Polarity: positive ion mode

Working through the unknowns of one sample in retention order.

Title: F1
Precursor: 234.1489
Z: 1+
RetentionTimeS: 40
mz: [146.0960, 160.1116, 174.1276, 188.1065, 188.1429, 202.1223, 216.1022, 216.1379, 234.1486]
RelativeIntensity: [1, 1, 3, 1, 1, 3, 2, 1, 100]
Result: Fragments with one fitting formula: 174.1276 C12H16N+, 160.1116 C11H14N+, 146.0960 C10H12N+.

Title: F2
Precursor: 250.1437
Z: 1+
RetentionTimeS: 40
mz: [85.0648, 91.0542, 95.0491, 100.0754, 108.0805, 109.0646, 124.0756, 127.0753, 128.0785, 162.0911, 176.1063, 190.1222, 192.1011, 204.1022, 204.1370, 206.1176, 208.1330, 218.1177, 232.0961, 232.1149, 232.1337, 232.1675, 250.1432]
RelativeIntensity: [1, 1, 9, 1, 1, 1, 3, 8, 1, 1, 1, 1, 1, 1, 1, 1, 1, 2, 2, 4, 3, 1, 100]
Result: Fragments with one fitting formula: 127.0753 C7H11O2+, 124.0756 C7H10NO+, 109.0646 C7H9O+, 108.0805 C7H10N+, 100.0754 C5H10NO+, 95.0491 C6H7O+, 91.0542 C7H7+, 85.0648 C5H9O+.

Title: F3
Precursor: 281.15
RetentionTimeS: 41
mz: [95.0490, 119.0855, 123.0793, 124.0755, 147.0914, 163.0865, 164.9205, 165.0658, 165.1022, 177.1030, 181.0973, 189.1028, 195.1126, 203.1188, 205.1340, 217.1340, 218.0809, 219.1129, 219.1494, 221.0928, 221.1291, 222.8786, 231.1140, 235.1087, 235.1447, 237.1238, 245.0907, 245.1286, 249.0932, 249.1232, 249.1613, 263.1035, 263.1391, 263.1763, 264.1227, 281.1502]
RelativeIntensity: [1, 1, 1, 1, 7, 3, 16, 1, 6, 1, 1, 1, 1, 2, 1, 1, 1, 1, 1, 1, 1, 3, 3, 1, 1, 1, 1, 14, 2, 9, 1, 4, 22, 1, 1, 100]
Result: Fragments with one fitting formula: 165.1022 C9H13N2O+, 147.0914 C9H11N2+.

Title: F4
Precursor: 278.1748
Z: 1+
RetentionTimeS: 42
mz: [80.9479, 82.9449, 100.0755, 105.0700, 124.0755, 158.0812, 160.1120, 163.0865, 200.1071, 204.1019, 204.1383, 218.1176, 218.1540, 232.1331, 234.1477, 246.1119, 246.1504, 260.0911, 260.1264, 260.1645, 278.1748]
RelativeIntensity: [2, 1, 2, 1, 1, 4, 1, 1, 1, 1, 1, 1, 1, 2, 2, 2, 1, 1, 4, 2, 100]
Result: Fragments with one fitting formula: 160.1120 C11H14N+, 158.0812 C7H12NO3+, 124.0755 C7H10NO+, 105.0700 C8H9+, 100.0755 C5H10NO+.

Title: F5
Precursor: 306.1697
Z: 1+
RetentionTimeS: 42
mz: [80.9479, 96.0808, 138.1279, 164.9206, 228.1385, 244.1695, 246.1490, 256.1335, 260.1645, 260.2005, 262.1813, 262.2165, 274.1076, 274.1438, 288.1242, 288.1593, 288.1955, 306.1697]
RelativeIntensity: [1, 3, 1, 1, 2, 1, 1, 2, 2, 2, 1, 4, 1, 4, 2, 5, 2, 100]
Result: Fragments with one fitting formula: 138.1279 C9H16N+, 96.0808 C6H10N+.

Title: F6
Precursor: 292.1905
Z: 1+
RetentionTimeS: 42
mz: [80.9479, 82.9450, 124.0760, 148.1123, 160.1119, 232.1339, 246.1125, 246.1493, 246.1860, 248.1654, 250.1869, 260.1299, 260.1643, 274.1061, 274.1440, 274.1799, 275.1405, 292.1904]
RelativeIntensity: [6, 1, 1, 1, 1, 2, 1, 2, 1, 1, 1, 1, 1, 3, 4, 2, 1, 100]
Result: Fragments with one fitting formula: 160.1119 C11H14N+, 148.1123 C10H14N+, 124.0760 C7H10NO+.

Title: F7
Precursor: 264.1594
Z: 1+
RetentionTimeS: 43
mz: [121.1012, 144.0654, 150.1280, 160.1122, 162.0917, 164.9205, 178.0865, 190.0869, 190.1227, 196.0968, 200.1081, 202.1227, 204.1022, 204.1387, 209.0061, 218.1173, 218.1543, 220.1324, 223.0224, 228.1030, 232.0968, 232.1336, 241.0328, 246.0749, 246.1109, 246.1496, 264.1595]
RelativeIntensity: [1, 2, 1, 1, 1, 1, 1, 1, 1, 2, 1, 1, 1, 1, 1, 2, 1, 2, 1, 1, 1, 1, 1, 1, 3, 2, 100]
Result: Fragments with one fitting formula: 160.1122 C11H14N+, 150.1280 C10H16N+, 144.0654 C6H10NO3+, 121.1012 C9H13+.

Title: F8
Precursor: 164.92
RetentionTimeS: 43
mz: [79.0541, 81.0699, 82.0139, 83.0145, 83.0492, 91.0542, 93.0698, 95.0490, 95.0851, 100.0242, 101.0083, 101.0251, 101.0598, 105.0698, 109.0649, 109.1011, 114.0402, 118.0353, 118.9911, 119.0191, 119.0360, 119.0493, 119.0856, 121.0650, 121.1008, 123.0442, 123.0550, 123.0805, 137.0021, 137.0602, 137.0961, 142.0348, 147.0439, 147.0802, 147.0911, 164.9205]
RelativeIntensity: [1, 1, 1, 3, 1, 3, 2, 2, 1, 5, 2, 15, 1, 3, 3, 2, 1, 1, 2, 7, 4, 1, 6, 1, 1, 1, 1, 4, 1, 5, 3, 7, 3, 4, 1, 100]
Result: Unassigned.

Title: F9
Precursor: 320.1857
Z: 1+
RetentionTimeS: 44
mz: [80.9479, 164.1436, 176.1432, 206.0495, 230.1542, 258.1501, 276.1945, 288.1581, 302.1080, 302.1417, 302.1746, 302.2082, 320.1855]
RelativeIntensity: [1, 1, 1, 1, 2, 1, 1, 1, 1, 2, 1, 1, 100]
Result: Fragments with one fitting formula: 164.1436 C11H18N+.

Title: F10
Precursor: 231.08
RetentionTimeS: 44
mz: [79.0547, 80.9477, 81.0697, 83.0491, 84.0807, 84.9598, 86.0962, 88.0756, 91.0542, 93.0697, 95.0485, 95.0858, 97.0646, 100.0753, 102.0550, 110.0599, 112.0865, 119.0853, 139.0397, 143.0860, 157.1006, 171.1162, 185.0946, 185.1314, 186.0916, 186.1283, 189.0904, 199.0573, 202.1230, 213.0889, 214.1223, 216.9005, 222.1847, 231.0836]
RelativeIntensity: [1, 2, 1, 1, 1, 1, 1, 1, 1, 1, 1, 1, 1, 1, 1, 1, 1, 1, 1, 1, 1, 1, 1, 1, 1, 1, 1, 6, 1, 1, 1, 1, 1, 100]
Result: Fragments with one fitting formula: 157.1006 C12H13+, 143.0860 C11H11+, 119.0853 C9H11+, 110.0599 C6H8NO+, 102.0550 C4H8NO2+, 100.0753 C5H10NO+, 97.0646 C6H9O+, 95.0858 C7H11+, 93.0697 C7H9+, 91.0542 C7H7+, 88.0756 C4H10NO+, 86.0962 C5H12N+, 84.0807 C5H10N+, 83.0491 C5H7O+, 81.0697 C6H9+, 79.0547 C6H7+.

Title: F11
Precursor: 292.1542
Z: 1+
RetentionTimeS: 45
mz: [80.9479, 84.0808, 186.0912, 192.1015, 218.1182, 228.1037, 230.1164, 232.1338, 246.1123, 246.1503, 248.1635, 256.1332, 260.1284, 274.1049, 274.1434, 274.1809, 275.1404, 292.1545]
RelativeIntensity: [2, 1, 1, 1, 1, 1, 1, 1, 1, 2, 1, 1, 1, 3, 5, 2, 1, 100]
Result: Fragments with one fitting formula: 84.0808 C5H10N+.

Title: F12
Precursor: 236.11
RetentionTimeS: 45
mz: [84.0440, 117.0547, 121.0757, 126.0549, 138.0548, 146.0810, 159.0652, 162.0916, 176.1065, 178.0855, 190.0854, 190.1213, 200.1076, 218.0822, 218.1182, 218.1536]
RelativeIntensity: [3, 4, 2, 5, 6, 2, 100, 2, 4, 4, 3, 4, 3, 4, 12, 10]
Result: No confident match or formula.

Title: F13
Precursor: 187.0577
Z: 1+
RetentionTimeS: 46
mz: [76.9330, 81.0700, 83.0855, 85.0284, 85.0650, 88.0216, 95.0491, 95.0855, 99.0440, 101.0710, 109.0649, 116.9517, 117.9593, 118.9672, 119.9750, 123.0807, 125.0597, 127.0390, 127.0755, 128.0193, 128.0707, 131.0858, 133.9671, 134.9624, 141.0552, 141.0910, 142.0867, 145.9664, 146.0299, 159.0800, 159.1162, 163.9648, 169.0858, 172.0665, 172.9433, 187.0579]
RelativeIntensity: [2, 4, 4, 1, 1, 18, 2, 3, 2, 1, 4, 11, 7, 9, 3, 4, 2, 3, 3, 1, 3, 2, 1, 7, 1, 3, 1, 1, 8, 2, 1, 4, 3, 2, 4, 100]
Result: Fragments with one fitting formula: 85.0650 C5H9O+.

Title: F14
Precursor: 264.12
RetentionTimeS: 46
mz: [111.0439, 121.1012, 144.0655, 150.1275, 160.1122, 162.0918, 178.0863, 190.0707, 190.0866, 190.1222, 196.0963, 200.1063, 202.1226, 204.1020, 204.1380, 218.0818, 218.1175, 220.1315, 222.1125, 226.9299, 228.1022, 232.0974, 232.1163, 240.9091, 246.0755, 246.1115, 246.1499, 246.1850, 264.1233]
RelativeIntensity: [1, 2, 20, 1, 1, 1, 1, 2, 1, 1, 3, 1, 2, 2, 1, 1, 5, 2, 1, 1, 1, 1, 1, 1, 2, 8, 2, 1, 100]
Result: Fragments with one fitting formula: 144.0655 C6H10NO3+, 121.1012 C9H13+.

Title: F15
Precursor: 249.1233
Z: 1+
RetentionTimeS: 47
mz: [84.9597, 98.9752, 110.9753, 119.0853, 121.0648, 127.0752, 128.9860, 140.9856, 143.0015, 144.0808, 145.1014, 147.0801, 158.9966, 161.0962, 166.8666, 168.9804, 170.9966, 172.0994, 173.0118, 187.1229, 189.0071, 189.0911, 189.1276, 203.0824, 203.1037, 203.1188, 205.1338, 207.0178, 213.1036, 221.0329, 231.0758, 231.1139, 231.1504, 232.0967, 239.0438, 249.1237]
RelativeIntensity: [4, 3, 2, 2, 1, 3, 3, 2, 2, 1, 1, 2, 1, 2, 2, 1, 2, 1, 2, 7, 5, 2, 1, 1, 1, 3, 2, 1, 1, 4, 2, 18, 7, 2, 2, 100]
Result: Fragments with one fitting formula: 144.0808 C10H10N+, 127.0752 C7H11O2+, 121.0648 C8H9O+, 119.0853 C9H11+.

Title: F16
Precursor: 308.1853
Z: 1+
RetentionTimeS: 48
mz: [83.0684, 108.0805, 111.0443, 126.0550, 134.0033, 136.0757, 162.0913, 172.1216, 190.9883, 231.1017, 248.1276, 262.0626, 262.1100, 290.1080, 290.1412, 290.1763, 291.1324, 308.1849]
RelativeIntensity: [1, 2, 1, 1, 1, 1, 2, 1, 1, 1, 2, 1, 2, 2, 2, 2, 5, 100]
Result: Fragments with one fitting formula: 136.0757 C8H10NO+, 126.0550 C6H8NO2+, 111.0443 C6H7O2+, 108.0805 C7H10N+.
